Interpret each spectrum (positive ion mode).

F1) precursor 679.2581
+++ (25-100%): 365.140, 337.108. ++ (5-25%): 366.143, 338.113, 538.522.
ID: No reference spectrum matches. Ranked ion formulas (unconfirmed): C40H39O10+, score 0.26. Retention 9.4 min.

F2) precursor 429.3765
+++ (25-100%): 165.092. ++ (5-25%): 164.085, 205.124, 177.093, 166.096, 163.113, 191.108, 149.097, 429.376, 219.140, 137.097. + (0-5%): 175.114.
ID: Likely formula C29H48O2 ([M+H]+, ion C29H49O2+). Likely class: Prenol lipids. Retention 10.6 min.
Possible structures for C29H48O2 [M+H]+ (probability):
30% C=C(C)CCCC(C)CCCC(C)CCCC1(C)CCc2c(C)c(O)c(C)c(C)c2O1
3% C=C(C)C(CCC(C)CCCC(C)C)CCC1(C)CCc2c(C)c(O)c(C)c(C)c2O1
67% none of these
Assigned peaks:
137.097 C9H13O+
149.097 C10H13O+
163.113 C11H15O+
165.092 C10H13O2+
177.093 C11H13O2+
191.108 C12H15O2+
205.124 C13H17O2+
219.140 C14H19O2+
429.376 C29H49O2+ precursor

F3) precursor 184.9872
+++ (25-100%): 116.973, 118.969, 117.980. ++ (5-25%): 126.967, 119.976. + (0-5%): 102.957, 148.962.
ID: Likely inorganic or metal-containing ion. Retention 10.5 min.

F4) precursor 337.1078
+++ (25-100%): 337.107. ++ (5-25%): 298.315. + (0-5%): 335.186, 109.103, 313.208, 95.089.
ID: Ion formula probably C18H18NaO5+. A better scan would help confirm this. Retention 9.1 min.

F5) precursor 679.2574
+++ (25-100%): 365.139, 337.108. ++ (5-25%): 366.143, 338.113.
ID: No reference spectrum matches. Ranked ion formulas (unconfirmed): C40H39O10+, score 0.19. Retention 8.4 min.

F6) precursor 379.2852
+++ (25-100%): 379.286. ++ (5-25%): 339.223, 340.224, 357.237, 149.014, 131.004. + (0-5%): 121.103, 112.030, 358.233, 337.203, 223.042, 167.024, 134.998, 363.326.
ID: Ion formula probably C23H39O4+. A better scan would help confirm this. Retention 8.1 min.

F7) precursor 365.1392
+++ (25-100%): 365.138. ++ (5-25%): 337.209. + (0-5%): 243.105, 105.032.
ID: The ion is C20H22NaO5+. A better scan would help confirm this. Retention 8.1 min.

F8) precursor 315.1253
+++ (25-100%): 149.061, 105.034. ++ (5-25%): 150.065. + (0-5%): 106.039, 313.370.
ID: Likely Diethylene glycol dibenzoate, O=C(OCCOCCOC(=O)c1ccccc1)c1ccccc1 or a close isomer (C18H18O5, [M+H]+). Retention 9.0 min.
Possible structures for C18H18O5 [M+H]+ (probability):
45% Diethylene glycol dibenzoate, O=C(OCCOCCOC(=O)c1ccccc1)c1ccccc1
55% none of these
Assigned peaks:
105.034 C7H5O+
149.061 C9H9O2+

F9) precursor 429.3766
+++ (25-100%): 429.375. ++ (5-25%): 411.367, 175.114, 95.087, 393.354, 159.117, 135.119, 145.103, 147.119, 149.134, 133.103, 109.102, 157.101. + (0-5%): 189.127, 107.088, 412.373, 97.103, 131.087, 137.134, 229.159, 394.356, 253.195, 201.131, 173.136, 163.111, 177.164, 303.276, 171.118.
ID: Tentatively CCC(CCC(C)C1CCC2C3C(=O)C=C4CC(O)CCC4(C)C3CCC12C)C(C)C or a related isomer (C29H48O2, [M+H]+). Likely class: Steroids and steroid derivatives. Retention 9.5 min.
Possible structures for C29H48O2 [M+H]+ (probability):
24% CCC(CCC(C)C1CCC2C3C(=O)C=C4CC(O)CCC4(C)C3CCC12C)C(C)C
10% 6alpha-hydroxystigmast-4-en-3-one, CCC(CCC(C)C1CCC2C3CC(O)C4=CC(=O)CCC4(C)C3CCC12C)C(C)C
5% CCC(CCC(C)C1CCC2C3C(C=O)=C4CC(O)CCC4(C)C3CCC12C)C(C)C
61% none of these
Assigned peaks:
95.087 C7H11+
97.103 C7H13+
109.102 C8H13+
131.087 C10H11+
133.103 C10H13+
135.119 C10H15+
137.134 C10H17+
145.103 C11H13+
147.119 C11H15+
149.134 C11H17+
157.101 C12H13+
159.117 C12H15+
163.111 C11H15O+
171.118 C13H15+
175.114 C12H15O+
177.164 C13H21+
189.127 C13H17O+
201.131 C14H17O+
229.159 C16H21O+
393.354 C29H45+
411.367 C29H47O+
429.375 C29H49O2+ precursor

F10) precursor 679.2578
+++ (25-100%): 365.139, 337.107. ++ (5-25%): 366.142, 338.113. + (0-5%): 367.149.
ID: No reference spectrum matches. Ranked ion formulas (unconfirmed): C40H39O10+, score 0.16; C33H43O15+, score 0.11. Retention 10.5 min.

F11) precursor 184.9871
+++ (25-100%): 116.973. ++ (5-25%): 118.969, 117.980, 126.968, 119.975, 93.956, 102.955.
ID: Likely inorganic or metal-containing ion. Retention 10.6 min.

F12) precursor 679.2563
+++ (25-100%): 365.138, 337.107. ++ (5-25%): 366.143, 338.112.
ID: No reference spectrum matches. Ranked ion formulas (unconfirmed): C40H39O10+, score 0.28. Retention 10.0 min.

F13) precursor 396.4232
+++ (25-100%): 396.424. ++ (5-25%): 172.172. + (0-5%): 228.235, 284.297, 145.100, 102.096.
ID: Ion formula probably C26H54NO+. Retention 10.3 min.

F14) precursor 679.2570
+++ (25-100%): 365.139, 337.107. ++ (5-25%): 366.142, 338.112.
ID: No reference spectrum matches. Ranked ion formulas (unconfirmed): C40H39O10+, score 0.17. Retention 8.9 min.

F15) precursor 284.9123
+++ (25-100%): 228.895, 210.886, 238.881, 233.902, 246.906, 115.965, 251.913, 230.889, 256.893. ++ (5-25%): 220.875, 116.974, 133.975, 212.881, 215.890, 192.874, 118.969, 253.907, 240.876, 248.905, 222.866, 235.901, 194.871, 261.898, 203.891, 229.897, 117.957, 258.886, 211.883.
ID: Likely inorganic or metal-containing ion. Retention 10.2 min.

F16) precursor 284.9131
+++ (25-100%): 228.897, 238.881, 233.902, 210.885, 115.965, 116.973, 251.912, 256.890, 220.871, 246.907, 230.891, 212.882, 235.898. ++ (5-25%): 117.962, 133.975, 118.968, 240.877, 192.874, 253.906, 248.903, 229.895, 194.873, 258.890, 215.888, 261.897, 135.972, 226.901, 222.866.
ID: Likely inorganic or metal-containing ion. Retention 10.8 min.

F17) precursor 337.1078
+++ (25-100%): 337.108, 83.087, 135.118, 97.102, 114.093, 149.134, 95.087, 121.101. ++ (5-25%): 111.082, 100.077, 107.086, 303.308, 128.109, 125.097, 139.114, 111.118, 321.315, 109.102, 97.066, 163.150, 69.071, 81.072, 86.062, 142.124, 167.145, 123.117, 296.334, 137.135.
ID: Ion formula probably C18H18NaO5+. A better scan would help confirm this. Retention 9.2 min.

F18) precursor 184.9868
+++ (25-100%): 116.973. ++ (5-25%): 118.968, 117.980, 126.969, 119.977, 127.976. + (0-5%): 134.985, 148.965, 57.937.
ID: Likely inorganic or metal-containing ion. Retention 11.2 min.

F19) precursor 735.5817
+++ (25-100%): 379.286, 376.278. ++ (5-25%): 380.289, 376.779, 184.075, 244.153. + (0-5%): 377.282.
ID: Ion formula probably C42H80NaO8+. A better scan would help confirm this. Retention 8.1 min.

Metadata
Organism or sample type: Homo sapiens
MS platform: maXis
Preparation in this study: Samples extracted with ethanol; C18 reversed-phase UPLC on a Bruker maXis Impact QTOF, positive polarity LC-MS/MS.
Clinical group: healthy late preterm infant
Material: feces
Method: C18 RP-UPLC maXis Impact positive mode
